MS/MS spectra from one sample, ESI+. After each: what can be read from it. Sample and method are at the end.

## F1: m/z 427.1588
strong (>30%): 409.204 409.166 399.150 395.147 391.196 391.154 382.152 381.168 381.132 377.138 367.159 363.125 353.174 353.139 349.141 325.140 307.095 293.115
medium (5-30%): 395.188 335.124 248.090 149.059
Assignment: Best ion formula, uncertain: C20H27O10+. Another ion of the same compound would help confirm this. RT 233 s.

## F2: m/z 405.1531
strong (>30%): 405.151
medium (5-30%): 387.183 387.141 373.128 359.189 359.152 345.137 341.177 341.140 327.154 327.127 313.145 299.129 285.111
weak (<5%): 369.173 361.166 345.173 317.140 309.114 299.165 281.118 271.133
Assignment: Precursor loses H2O to 387.141. The ion is C21H25O8+. This scan alone may not settle the call. RT 322 s.

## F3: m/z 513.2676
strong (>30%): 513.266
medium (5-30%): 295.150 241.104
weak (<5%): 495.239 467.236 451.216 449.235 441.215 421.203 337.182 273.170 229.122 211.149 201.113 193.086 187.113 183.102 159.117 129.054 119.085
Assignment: Ion C24H42NaO10+, likely [M+Na]+ of C24H42O10; structure open. This scan alone may not settle the call. RT 448 s.

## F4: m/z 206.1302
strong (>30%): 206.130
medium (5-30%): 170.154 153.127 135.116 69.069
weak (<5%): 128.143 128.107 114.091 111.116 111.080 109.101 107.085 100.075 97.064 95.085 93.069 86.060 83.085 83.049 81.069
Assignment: Precursor loses HCl to 170.154. Best ion formula, uncertain: C10H21ClNO+. RT 456 s.

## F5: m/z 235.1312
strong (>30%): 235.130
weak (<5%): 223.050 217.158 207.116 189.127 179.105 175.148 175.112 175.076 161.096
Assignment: Best ion formula, uncertain: C12H20NaO3+. Another ion of the same compound would help confirm this. RT 459 s.

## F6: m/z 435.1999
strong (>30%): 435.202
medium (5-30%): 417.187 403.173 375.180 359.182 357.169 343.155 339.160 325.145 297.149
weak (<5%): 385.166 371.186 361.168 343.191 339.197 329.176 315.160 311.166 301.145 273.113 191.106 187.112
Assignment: Precursor loses H2O to 417.187, CH4O to 403.173. Best ion formula, uncertain: C23H31O8+. This scan alone may not settle the call. RT 461 s.

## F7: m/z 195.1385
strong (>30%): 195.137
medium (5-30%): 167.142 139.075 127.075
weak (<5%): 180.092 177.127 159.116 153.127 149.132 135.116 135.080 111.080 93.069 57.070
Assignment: Precursor loses H2O to 177.127, CO to 167.142, C4H8 to 139.075, C5H8 to 127.075. Ion C12H19O2+, likely [M+H]+ of C12H18O2; structure open. RT 465 s.
Structure candidates for C12H18O2 [M+H]+, most likely first: 8% CC(C)=CCC1(C)C(=O)CCCC1=O (in silico); 4% 2-tert-butyl-6-hydroxy-4,4-dimethylcyclohexa-2,5-dien-1-one, CC1(C)C=C(O)C(=O)C(C(C)(C)C)=C1; 88% other

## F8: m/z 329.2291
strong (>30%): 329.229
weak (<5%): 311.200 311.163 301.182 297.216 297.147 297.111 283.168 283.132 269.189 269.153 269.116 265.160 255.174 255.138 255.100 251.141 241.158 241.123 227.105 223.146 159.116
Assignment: The ion is C16H34NaO5+. Another ion of the same compound would help confirm this. RT 487 s.

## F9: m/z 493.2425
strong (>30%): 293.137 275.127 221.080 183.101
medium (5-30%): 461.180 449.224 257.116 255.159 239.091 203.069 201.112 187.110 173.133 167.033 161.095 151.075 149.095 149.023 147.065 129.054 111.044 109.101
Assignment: Best ion formula, uncertain: C26H37O9+. Another ion of the same compound would help confirm this. RT 493 s.

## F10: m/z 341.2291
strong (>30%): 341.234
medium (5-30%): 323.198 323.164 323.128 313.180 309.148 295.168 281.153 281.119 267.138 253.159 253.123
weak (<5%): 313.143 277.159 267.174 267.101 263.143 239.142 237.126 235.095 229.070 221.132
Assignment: No formula scored well. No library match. RT 495 s.

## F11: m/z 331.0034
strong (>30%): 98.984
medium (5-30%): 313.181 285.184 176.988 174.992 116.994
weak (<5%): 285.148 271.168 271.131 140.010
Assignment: Tentative formulas, best first: C7H9N4NaO8P+ (46% of fragment height). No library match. RT 496 s.

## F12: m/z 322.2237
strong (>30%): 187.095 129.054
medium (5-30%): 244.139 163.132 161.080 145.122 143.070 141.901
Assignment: Small ions: 161.080 C7H13O4+, 145.122 C8H17O2+. No formula scored well. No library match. RT 496 s.

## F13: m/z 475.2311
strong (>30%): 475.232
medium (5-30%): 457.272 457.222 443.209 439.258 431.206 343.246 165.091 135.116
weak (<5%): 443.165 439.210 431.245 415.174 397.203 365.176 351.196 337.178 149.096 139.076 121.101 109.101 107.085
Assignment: Precursor loses 2 H2O to 439.210. Best ion formula, uncertain: C26H35O8+. RT 498 s.

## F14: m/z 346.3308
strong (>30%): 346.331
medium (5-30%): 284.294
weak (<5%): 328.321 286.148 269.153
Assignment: Fragment formulas: 328.321 C20H42NO2+, 284.294 C18H38NO+. Ion C20H44NO3+, likely [M+H]+ of C20H43NO3; structure open. RT 505 s.

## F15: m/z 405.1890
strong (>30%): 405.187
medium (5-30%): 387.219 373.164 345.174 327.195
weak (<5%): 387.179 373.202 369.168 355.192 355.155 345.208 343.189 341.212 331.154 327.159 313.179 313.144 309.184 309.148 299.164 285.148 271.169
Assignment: Precursor loses 2 H2O to 369.168. Ion C22H29O7+, likely [M+H]+ of C22H28O7; structure open. This scan alone may not settle the call. RT 507 s.

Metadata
Source given for the study: environmental samples
Instrument: Q Exactive
Material: deep seawater dissolved organic matter
Setting: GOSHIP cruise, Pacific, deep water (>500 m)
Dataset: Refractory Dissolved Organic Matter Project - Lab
Keywords: dissolved organic matter
Accession: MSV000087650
